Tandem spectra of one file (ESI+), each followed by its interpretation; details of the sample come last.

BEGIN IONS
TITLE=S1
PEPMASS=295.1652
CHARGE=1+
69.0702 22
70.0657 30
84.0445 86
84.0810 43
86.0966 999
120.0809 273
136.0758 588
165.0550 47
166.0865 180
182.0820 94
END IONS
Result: [M+H]+ of C15H22N2O4; probably H-Tyr-Leu-OH, CC(C)CC(NC(=O)C(N)Cc1ccc(O)cc1)C(=O)O or a near isomer. Class: Carboxylic acids and derivatives. Confidence 0.75. Retention 1.3 min.
Peak assignments: 182.0820: C9H12NO3+ (loss of C6H11NO); 166.0865: C9H12NO2+ (loss of C6H11NO2); 165.0550: C9H9O3+ (loss of C6H14N2O); 136.0758: C8H10NO+ (loss of C7H13NO3); 120.0809: C8H10N+ (loss of C7H13NO4); 86.0966: C5H12N+; 84.0810: C5H10N+; 84.0445: C4H6NO+

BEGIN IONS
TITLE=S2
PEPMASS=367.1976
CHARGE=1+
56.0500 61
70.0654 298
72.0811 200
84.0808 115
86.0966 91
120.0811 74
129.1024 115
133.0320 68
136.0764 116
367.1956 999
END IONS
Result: Tentative formulas, best first: C17H27N4O5+ (83% of fragment height). If right, neutral C17H26N4O5, [M+H]+. Assuming C17H27N4O5+: fragment formulas: 136.0764 C8H10NO+, 129.1024 C6H13N2O+, 120.0811 C8H10N+, 86.0966 C5H12N+, 84.0808 C5H10N+, 72.0811 C4H10N+, 70.0654 C4H8N+, 56.0500 C3H6N+. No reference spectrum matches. Retention 1.0 min.

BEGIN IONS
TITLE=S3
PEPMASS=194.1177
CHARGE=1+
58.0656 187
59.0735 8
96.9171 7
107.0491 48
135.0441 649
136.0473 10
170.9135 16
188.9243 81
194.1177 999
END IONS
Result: Tentatively (4-carboxyphenyl)methyl-trimethylazanium, C[N+](C)(C)Cc1ccc(C(=O)O)cc1 (C11H16NO2, [M]+). Confidence 0.57. Retention 1.5 min.
Possible structures for C11H16NO2 [M]+ (probability): (4-carboxyphenyl)methyl-trimethylazanium, C[N+](C)(C)Cc1ccc(C(=O)O)cc1, p=0.57; (3-carboxyphenyl)methyl-trimethylazanium, C[N+](C)(C)Cc1cccc(C(=O)O)c1, p=0.06; other, p=0.37
Peak assignments: 194.1177: precursor; 135.0441: C8H7O2+ (loss of C3H9N); 107.0491: C7H7O+ (loss of C4H9NO); 58.0656: C3H8N+ (loss of C8H8O2)

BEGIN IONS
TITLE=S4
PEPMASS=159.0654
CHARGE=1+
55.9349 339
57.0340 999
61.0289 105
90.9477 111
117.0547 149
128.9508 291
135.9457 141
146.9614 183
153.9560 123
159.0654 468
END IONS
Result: Best ion formula, uncertain: C7H11O4+. Retention 1.6 min.

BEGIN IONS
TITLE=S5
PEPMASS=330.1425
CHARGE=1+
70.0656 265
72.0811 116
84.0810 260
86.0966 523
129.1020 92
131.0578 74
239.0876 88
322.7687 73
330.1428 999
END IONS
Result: C15H21N3NaO4+; most likely C15H21N3O4 as [M+Na]+. No structure assigned. This ion alone may not settle the call. Confidence 0.75. Retention 1.3 min.
Peak assignments: 330.1428: precursor; 131.0578: C6H8N2Na+ (loss of C9H13NO4); 129.1020: C6H13N2O+; 86.0966: C5H12N+; 84.0810: C5H10N+; 72.0811: C4H10N+; 70.0656: C4H8N+

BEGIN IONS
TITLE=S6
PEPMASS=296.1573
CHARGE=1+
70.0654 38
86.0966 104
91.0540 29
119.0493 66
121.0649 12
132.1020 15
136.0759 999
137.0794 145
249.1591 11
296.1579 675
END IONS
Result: Fragments with one fitting formula: 86.0966 C5H12N+. No formula scored well. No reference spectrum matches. Retention 1.8 min.

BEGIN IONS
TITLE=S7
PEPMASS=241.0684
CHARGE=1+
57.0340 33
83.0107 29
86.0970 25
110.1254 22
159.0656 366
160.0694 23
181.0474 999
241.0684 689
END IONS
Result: Tentatively triacetin, CC(=O)OCC(COC(C)=O)OC(C)=O (C9H14O6, [M+Na]+). Class: Glycerolipids. Confidence 0.69. Retention 1.7 min.
Possible structures for C9H14O6 [M+Na]+ (probability): triacetin, CC(=O)OCC(COC(C)=O)OC(C)=O, p=0.69; other, p=0.31
Peak assignments: 241.0684: precursor; 181.0474: C7H10NaO4+ (loss of C2H4O2); 159.0656: C7H11O4+ (loss of C2H3NaO2)

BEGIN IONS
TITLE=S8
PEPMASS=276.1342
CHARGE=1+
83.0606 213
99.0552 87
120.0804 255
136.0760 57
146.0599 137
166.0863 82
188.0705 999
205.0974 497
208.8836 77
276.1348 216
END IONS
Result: [M+H]+ of C14H17N3O3; probably Alanyl-tryptophan, CC(N)C(=O)NC(Cc1c[nH]c2ccccc12)C(=O)O or a near isomer. Class: Carboxylic acids and derivatives. Confidence 0.71. Retention 1.4 min.
Possible structures for C14H17N3O3 [M+H]+ (probability): Alanyl-tryptophan, CC(N)C(=O)NC(Cc1c[nH]c2ccccc12)C(=O)O, p=0.71; other, p=0.29
Peak assignments: 276.1348: precursor; 205.0974: C11H13N2O2+ (loss of C3H5NO); 188.0705: C11H10NO2+ (loss of C3H8N2O); 166.0863: C9H12NO2+ (loss of C5H6N2O); 146.0599: C9H8NO+ (loss of C5H10N2O2); 136.0760: C8H10NO+ (loss of C6H8N2O2); 120.0804: C8H10N+ (loss of C6H8N2O3); 99.0552: C4H7N2O+ (loss of C10H11NO2); 83.0606: C4H7N2+ (loss of C10H11NO3)

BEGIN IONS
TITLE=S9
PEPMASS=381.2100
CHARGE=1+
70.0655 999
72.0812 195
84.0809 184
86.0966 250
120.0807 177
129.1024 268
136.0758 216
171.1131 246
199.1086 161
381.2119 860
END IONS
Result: Best ion formula, uncertain: C16H30N4NaO5+. This ion alone may not settle the call. Confidence 0.65. Retention 0.6 min.
Peak assignments: 381.2119: precursor; 171.1131: C8H15N2O2+; 136.0758: C8H10NO+; 129.1024: C6H13N2O+; 120.0807: C8H10N+; 86.0966: C5H12N+; 84.0809: C5H10N+; 72.0812: C4H10N+; 70.0655: C4H8N+

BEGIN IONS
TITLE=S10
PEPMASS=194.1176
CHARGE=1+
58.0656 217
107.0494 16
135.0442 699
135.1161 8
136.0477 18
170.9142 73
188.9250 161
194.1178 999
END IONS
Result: Tentatively (4-carboxyphenyl)methyl-trimethylazanium, C[N+](C)(C)Cc1ccc(C(=O)O)cc1 or a related isomer (C11H16NO2, [M]+). Class: Benzene and substituted derivatives. Confidence 0.52. Retention 1.0 min.
Possible structures for C11H16NO2 [M]+ (probability): (4-carboxyphenyl)methyl-trimethylazanium, C[N+](C)(C)Cc1ccc(C(=O)O)cc1, p=0.43; (3-carboxyphenyl)methyl-trimethylazanium, C[N+](C)(C)Cc1cccc(C(=O)O)c1, p=0.03; other, p=0.54
Peak assignments: 194.1178: precursor; 135.0442: C8H7O2+ (loss of C3H9N); 58.0656: C3H8N+ (loss of C8H8O2)

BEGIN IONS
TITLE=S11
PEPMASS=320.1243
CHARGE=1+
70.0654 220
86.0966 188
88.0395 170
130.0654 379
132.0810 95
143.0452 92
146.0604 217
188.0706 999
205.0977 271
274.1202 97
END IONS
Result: [M+H]+ of C15H17N3O5; probably aspartyltryptophan, NC(CC(=O)O)C(=O)NC(Cc1c[nH]c2ccccc12)C(=O)O or a near isomer. Class: Carboxylic acids and derivatives. Confidence 0.71. Retention 1.6 min.
Possible structures for C15H17N3O5 [M+H]+ (probability): aspartyltryptophan, NC(CC(=O)O)C(=O)NC(Cc1c[nH]c2ccccc12)C(=O)O, p=0.71; NC(CC(=O)NC(Cc1c[nH]c2ccccc12)C(=O)O)C(=O)O, p=0.03; other, p=0.26
Peak assignments: 205.0977: C11H13N2O2+ (loss of C4H5NO3); 188.0706: C11H10NO2+ (loss of C4H8N2O3); 146.0604: C9H8NO+ (loss of C6H10N2O4); 143.0452: C5H7N2O3+ (loss of C10H11NO2); 132.0810: C9H10N+ (loss of C6H8N2O5); 130.0654: C9H8N+ (loss of C6H10N2O5); 88.0395: C3H6NO2+; 86.0966: C5H12N+; 70.0654: C4H8N+

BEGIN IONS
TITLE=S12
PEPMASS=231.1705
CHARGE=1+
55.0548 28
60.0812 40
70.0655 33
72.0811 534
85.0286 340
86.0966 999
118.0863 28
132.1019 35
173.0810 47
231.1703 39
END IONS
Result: Tentatively ValylIsoleucine, CCC(C)C(NC(=O)C(N)C(C)C)C(=O)O or a related isomer (C11H22N2O3, [M+H]+). Class: Carboxylic acids and derivatives. Confidence 0.52. Retention 0.7 min.
Peak assignments: 231.1703: precursor; 86.0966: C5H12N+ (loss of C6H11NO3); 85.0286: C4H5O2+ (loss of C7H18N2O); 72.0811: C4H10N+ (loss of C7H13NO3)

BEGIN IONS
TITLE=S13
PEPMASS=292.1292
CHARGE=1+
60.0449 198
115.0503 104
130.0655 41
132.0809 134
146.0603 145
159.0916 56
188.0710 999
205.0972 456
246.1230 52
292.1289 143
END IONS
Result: [M+H]+ of C14H17N3O4; probably NC(CO)C(=O)NC(Cc1c[nH]c2ccccc12)C(=O)O or a near isomer. Class: Carboxylic acids and derivatives. Confidence 0.73. Retention 1.4 min.
Possible structures for C14H17N3O4 [M+H]+ (probability): NC(CO)C(=O)NC(Cc1c[nH]c2ccccc12)C(=O)O, p=0.73; other, p=0.27
Peak assignments: 292.1289: precursor; 246.1230: C13H16N3O2+ (loss of CH2O2); 205.0972: C11H13N2O2+ (loss of C3H5NO2); 188.0710: C11H10NO2+ (loss of C3H8N2O2); 159.0916: C10H11N2+ (loss of C4H7NO4); 146.0603: C9H8NO+ (loss of C5H10N2O3); 132.0809: C9H10N+ (loss of C5H8N2O4); 130.0655: C9H8N+ (loss of C5H10N2O4); 115.0503: C4H7N2O2+ (loss of C10H11NO2); 60.0449: C2H6NO+

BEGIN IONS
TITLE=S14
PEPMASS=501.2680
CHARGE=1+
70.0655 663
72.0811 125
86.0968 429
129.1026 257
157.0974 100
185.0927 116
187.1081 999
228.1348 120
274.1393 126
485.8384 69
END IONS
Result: Best ion formula, uncertain: C21H37N6O8+. Class: Polypeptides. Confidence 0.62. Retention 0.6 min.
Peak assignments: 274.1393: C11H20N3O5+; 228.1348: C10H18N3O3+; 187.1081: C8H15N2O3+; 185.0927: C8H13N2O3+; 157.0974: C7H13N2O2+; 129.1026: C6H13N2O+; 86.0968: C5H12N+; 72.0811: C4H10N+; 70.0655: C4H8N+

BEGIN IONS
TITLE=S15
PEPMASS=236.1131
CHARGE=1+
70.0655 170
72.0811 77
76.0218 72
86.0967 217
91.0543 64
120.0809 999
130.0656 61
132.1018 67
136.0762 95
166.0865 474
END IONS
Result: The ion is C9H18NO6+. A better scan would help confirm this. Confidence 0.93. Retention 1.0 min.
Peak assignments: 91.0543: C7H7+ (loss of C2H11NO6)

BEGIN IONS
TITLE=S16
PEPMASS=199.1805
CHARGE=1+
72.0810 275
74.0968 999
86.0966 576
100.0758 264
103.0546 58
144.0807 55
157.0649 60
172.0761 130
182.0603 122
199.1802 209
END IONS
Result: The ion is C11H23N2O+. A better scan would help confirm this. Confidence 0.92. Retention 0.8 min.
Peak assignments: 199.1802: precursor; 103.0546: C8H7+ (loss of C3H16N2O); 100.0758: C5H10NO+ (loss of C6H13N); 86.0966: C5H12N+ (loss of C6H11NO); 74.0968: C4H12N+ (loss of C7H11NO); 72.0810: C4H10N+ (loss of C7H13NO)

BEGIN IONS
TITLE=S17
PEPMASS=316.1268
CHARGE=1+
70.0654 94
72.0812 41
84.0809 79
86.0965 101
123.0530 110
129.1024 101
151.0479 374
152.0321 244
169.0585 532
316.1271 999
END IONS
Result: [M+Na]+ of C14H19N3O4; probably Phe-Gln, NC(=O)CCC(NC(=O)C(N)Cc1ccccc1)C(=O)O or a near isomer. Class: Carboxylic acids and derivatives. Confidence 0.90. Retention 0.7 min.
Possible structures for C14H19N3O4 [M+Na]+ (probability): Phe-Gln, NC(=O)CCC(NC(=O)C(N)Cc1ccccc1)C(=O)O, p=0.90; other, p=0.10
Peak assignments: 316.1271: precursor; 169.0585: C5H10N2NaO3+ (loss of C9H9NO); 152.0321: C5H7NNaO3+ (loss of C9H12N2O); 151.0479: C5H8N2NaO2+ (loss of C9H11NO2); 129.1024: C6H13N2O+ (loss of C8H6NNaO3); 123.0530: C4H8N2NaO+ (loss of C10H11NO3); 86.0965: C5H12N+; 84.0809: C5H10N+; 72.0812: C4H10N+; 70.0654: C4H8N+

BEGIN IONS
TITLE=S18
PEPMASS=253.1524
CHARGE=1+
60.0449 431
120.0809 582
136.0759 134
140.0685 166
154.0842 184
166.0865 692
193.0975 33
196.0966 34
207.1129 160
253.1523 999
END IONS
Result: C11H22N2NaO3+; most likely C11H22N2O3 as [M+Na]+. No structure assigned. Class: Carboxylic acids and derivatives. Confidence 0.82. Retention 0.9 min.
Peak assignments: 253.1523: precursor; 166.0865: C9H12NO2+ (loss of C2H10NNaO); 154.0842: C6H13NNaO2+ (loss of C5H9NO); 140.0685: C5H11NNaO2+ (loss of C6H11NO); 136.0759: C8H10NO+ (loss of C3H12NNaO2); 120.0809: C8H10N+ (loss of C3H12NNaO3); 60.0449: C2H6NO+ (loss of C9H16NNaO2)

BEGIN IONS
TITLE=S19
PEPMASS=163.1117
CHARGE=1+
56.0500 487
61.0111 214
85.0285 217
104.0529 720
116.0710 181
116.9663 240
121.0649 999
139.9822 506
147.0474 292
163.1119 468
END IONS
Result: C11H15O+; most likely C11H14O as [M+H]+. No structure assigned. Much of the strong signal is not assigned to this ion. Retention 0.8 min.

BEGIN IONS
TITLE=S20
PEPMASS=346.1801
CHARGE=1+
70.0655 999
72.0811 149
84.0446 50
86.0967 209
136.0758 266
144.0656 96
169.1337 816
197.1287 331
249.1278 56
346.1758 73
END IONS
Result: [M+H]+ of C15H27N3O4S; probably Pro-Val-Met, CSCCC(NC(=O)C(NC(=O)C1CCCN1)C(C)C)C(=O)O or a near isomer. Confidence 0.72. Retention 1.0 min.
Possible structures for C15H27N3O4S [M+H]+ (probability): Pro-Val-Met, CSCCC(NC(=O)C(NC(=O)C1CCCN1)C(C)C)C(=O)O, p=0.72; other, p=0.28
Peak assignments: 346.1758: precursor; 249.1278: C10H21N2O3S+ (loss of C5H7NO); 197.1287: C10H17N2O2+ (loss of C5H11NO2S); 169.1337: C9H17N2O+ (loss of C6H11NO3S); 144.0656: C6H10NO3+; 136.0758: C8H10NO+; 86.0967: C5H12N+; 84.0446: C4H6NO+; 72.0811: C4H10N+; 70.0655: C4H8N+

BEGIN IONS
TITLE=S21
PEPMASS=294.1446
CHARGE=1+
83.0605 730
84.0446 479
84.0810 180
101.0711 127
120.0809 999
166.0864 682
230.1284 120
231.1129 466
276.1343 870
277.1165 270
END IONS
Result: Tentatively Gln-Phe, NC(=O)CCC(N)C(=O)NC(Cc1ccccc1)C(=O)O or a related isomer (C14H19N3O4, [M+H]+). Class: Carboxylic acids and derivatives. Confidence 0.69. Retention 0.7 min.
Possible structures for C14H19N3O4 [M+H]+ (probability): Gln-Phe, NC(=O)CCC(N)C(=O)NC(Cc1ccccc1)C(=O)O, p=0.69; other, p=0.31
Peak assignments: 276.1343: C14H18N3O3+ (loss of H2O); 231.1129: C13H15N2O2+ (loss of CH5NO2); 230.1284: C13H16N3O+ (loss of CH2O2 + H2O); 166.0864: C9H12NO2+ (loss of C5H8N2O2); 120.0809: C8H10N+ (loss of C6H10N2O4); 101.0711: C4H9N2O+ (loss of C10H11NO3); 84.0810: C5H10N+; 84.0446: C4H6NO+; 83.0605: C4H7N2+

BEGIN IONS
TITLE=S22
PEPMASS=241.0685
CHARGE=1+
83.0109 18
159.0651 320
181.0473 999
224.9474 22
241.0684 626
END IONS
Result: Tentatively triacetin, CC(=O)OCC(COC(C)=O)OC(C)=O (C9H14O6, [M+Na]+). Class: Glycerolipids. Confidence 0.69. Retention 1.2 min.
Possible structures for C9H14O6 [M+Na]+ (probability): triacetin, CC(=O)OCC(COC(C)=O)OC(C)=O, p=0.69; other, p=0.31
Peak assignments: 241.0684: precursor; 181.0473: C7H10NaO4+ (loss of C2H4O2); 159.0651: C7H11O4+ (loss of C2H3NaO2)

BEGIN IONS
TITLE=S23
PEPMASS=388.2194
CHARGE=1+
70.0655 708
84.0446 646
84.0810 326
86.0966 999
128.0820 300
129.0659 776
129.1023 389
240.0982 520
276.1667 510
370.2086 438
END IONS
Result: Tentatively Gln-Gln-Leu, CC(C)CC(NC(=O)C(CCC(N)=O)NC(=O)C(N)CCC(N)=O)C(=O)O or a related isomer (C16H29N5O6, [M+H]+). Class: Polypeptides. Confidence 0.51. Retention 0.6 min.
Possible structures for C16H29N5O6 [M+H]+ (probability): Gln-Gln-Leu, CC(C)CC(NC(=O)C(CCC(N)=O)NC(=O)C(N)CCC(N)=O)C(=O)O, p=0.43; Gln-Gln-Ile, CCC(C)C(NC(=O)C(CCC(N)=O)NC(=O)C(N)CCC(N)=O)C(=O)O, p=0.10; other, p=0.47
Peak assignments: 370.2086: C16H28N5O5+ (loss of H2O); 276.1667: C10H22N5O4+ (loss of C6H8O2); 240.0982: C10H14N3O4+ (loss of C6H16N2O2); 129.1023: C6H13N2O+; 129.0659: C5H9N2O2+; 128.0820: C5H10N3O+; 86.0966: C5H12N+; 84.0810: C5H10N+; 84.0446: C4H6NO+; 70.0655: C4H8N+

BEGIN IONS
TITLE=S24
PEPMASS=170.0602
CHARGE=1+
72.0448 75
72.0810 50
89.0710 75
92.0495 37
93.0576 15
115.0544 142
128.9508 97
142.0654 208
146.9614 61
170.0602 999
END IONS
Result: Tentatively Indoleacrylic acid, O=C(O)C=Cc1c[nH]c2ccccc12 (C11H9NO2, [M+H-H2O]+). Retention 0.8 min.

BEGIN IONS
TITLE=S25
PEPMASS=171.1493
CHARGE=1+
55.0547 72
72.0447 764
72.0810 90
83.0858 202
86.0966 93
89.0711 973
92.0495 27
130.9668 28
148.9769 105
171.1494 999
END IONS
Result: C9H19N2O+; most likely C9H18N2O as [M+H]+. No structure assigned. Confidence 0.89. Retention 1.7 min.
Possible structures for C9H18N2O [M+H]+ (probability): 3-Cyclohexyl-1,1-dimethylurea, CN(C)C(=O)NC1CCCCC1, p=0.28; other, p=0.72
Peak assignments: 171.1494: precursor; 89.0711: C3H9N2O+ (loss of C6H10); 86.0966: C5H12N+ (loss of C4H7NO); 83.0858: C6H11+ (loss of C3H8N2O); 72.0810: C4H10N+ (loss of C5H9NO); 72.0447: C3H6NO+ (loss of C6H13N); 55.0547: C4H7+ (loss of C5H12N2O)

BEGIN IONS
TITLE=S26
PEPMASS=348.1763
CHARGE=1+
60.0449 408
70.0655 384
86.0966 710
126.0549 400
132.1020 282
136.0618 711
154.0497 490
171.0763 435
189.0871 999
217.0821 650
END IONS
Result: Tentatively Ser-Glu-Ile, CCC(C)C(NC(=O)C(CCC(=O)O)NC(=O)C(N)CO)C(=O)O or a related isomer (C14H25N3O7, [M+H]+). Confidence 0.51. Retention 0.7 min.
Possible structures for C14H25N3O7 [M+H]+ (probability): Ser-Glu-Ile, CCC(C)C(NC(=O)C(CCC(=O)O)NC(=O)C(N)CO)C(=O)O, p=0.12; Ser-Glu-Leu, CC(C)CC(NC(=O)C(CCC(=O)O)NC(=O)C(N)CO)C(=O)O, p=0.12; other, p=0.76
Peak assignments: 217.0821: C8H13N2O5+ (loss of C6H13NO2); 189.0871: C7H13N2O4+ (loss of C7H13NO3); 171.0763: C7H11N2O3+ (loss of C7H15NO4); 154.0497: C7H8NO3+ (loss of C7H18N2O4); 132.1020: C6H14NO2+; 126.0549: C6H8NO2+; 86.0966: C5H12N+; 70.0655: C4H8N+; 60.0449: C2H6NO+

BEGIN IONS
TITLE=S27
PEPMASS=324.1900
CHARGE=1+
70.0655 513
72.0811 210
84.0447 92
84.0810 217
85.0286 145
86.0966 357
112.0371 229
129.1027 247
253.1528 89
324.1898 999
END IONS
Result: Best ion formula, uncertain: C14H27N3NaO4+. This ion alone may not settle the call. Confidence 0.72. Retention 0.7 min.
Peak assignments: 324.1898: precursor; 253.1528: C11H22N2NaO3+ (loss of C3H5NO); 129.1027: C6H13N2O+ (loss of C8H14NNaO3); 112.0371: C3H7NNaO2+; 86.0966: C5H12N+; 85.0286: C4H5O2+; 84.0810: C5H10N+; 84.0447: C4H6NO+; 72.0811: C4H10N+; 70.0655: C4H8N+

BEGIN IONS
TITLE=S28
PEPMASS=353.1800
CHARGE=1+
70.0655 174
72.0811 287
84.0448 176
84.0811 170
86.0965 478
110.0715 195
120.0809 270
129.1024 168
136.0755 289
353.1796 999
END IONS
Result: Fragments with one fitting formula: 136.0755 C8H10NO+, 129.1024 C6H13N2O+, 120.0809 C8H10N+, 110.0715 C5H8N3+, 86.0965 C5H12N+, 84.0811 C5H10N+, 84.0448 C4H6NO+, 72.0811 C4H10N+, 70.0655 C4H8N+. Possible markers: 136.0755 (tyrosine immonium), 120.0809 (phenylalanine immonium), 110.0715 (histidine immonium). No formula scored well. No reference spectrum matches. Retention 0.6 min.

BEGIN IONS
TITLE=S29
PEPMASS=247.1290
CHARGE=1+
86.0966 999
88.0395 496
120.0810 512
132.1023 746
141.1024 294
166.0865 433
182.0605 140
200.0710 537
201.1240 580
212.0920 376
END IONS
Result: Tentatively aspartylleucine, CC(C)CC(NC(=O)C(N)CC(=O)O)C(=O)O or a related isomer (C10H18N2O5, [M+H]+). Class: Carboxylic acids and derivatives. Confidence 0.61. Retention 0.8 min.
Possible structures for C10H18N2O5 [M+H]+ (probability): aspartylleucine, CC(C)CC(NC(=O)C(N)CC(=O)O)C(=O)O, p=0.61; Asp-Ile, CCC(C)C(NC(=O)C(N)CC(=O)O)C(=O)O, p=0.08; other, p=0.31
Peak assignments: 212.0920: C10H14NO4+ (loss of H2O + NH3); 201.1240: C9H17N2O3+ (loss of CH2O2); 166.0865: C9H12NO2+ (loss of CH7NO3); 141.1024: C7H13N2O+ (loss of C3H6O4); 132.1023: C6H14NO2+ (loss of C4H5NO3); 120.0810: C8H10N+ (loss of C2H9NO5); 88.0395: C3H6NO2+ (loss of C7H13NO3); 86.0966: C5H12N+ (loss of C5H7NO5)

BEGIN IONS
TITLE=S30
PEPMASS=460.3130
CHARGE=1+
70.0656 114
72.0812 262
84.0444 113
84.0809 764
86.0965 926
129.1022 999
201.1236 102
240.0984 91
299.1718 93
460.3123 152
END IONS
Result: C21H42N5O6+; most likely C21H41N5O6 as [M+H]+. No structure assigned. Confidence 0.88. Retention 0.9 min.
Possible structures for C21H41N5O6 [M+H]+ (probability): CC(C)CC(NC(=O)C(NC(=O)C(N)CCCCN)C(C)C)C(=O)NC(C(=O)O)C(C)O (in silico), p=0.08; CCC(C)C(NC(=O)C(NC(=O)C(N)CCCCN)C(C)C)C(=O)NC(C(=O)O)C(C)O (in silico), p=0.03; other, p=0.89
Peak assignments: 460.3123: precursor; 299.1718: C13H23N4O4+ (loss of C8H19NO2); 240.0984: C10H14N3O4+; 201.1236: C9H17N2O3+; 129.1022: C6H13N2O+; 86.0965: C5H12N+; 84.0809: C5H10N+; 84.0444: C4H6NO+; 72.0812: C4H10N+; 70.0656: C4H8N+

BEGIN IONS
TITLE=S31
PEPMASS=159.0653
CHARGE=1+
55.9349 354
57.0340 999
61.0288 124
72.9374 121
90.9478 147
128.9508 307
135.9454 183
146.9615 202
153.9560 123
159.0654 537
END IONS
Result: Best ion formula, uncertain: C7H11O4+. Retention 1.1 min.

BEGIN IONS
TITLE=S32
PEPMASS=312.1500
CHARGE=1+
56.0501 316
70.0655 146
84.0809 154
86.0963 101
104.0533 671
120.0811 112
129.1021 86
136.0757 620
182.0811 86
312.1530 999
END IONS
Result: Fragments with one fitting formula: 129.1021 C6H13N2O+, 120.0811 C8H10N+, 86.0963 C5H12N+, 84.0809 C5H10N+, 70.0655 C4H8N+, 56.0501 C3H6N+. Possible markers: 120.0811 (phenylalanine immonium), 86.0963 (leucine or isoleucine immonium), 84.0809 (lysine or pipecolate immonium). No formula scored well. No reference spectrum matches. Retention 0.8 min.

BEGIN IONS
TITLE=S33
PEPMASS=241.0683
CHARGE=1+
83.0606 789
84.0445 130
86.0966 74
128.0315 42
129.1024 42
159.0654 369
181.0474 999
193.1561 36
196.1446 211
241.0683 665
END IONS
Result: [M+Na]+ of C9H14O6, probably triacetin, CC(=O)OCC(COC(C)=O)OC(C)=O. Confidence 0.84. Retention 0.7 min.
Possible structures for C9H14O6 [M+Na]+ (probability): triacetin, CC(=O)OCC(COC(C)=O)OC(C)=O, p=0.84; other, p=0.16
Peak assignments: 241.0683: precursor; 181.0474: C7H10NaO4+ (loss of C2H4O2); 159.0654: C7H11O4+ (loss of C2H3NaO2)

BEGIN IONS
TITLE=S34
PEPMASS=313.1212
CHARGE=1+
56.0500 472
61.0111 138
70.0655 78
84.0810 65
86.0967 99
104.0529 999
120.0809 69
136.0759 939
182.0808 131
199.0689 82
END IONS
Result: [M+H]+ of C14H20N2O4S; probably Methionyl-tyrosine, CSCCC(N)C(=O)NC(Cc1ccc(O)cc1)C(=O)O or a near isomer. Class: Carboxylic acids and derivatives. Confidence 0.74. Retention 0.7 min.
Possible structures for C14H20N2O4S [M+H]+ (probability): Methionyl-tyrosine, CSCCC(N)C(=O)NC(Cc1ccc(O)cc1)C(=O)O, p=0.74; Tyr-Met, CSCCC(NC(=O)C(N)Cc1ccc(O)cc1)C(=O)O, p=0.03; other, p=0.23
Peak assignments: 182.0808: C9H12NO3+ (loss of C5H9NOS); 136.0759: C8H10NO+ (loss of C6H11NO3S); 120.0809: C8H10N+ (loss of C6H11NO4S); 104.0529: C4H10NS+; 86.0967: C5H12N+; 84.0810: C5H10N+; 70.0655: C4H8N+; 61.0111: C2H5S+; 56.0500: C3H6N+

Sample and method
Species: Mus musculus
Instrument: Q Exactive
Method: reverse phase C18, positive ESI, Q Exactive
Extract: methanol-water (1:1)
Material: stomach
Title: ABX 3D Mouse Plates 1-16
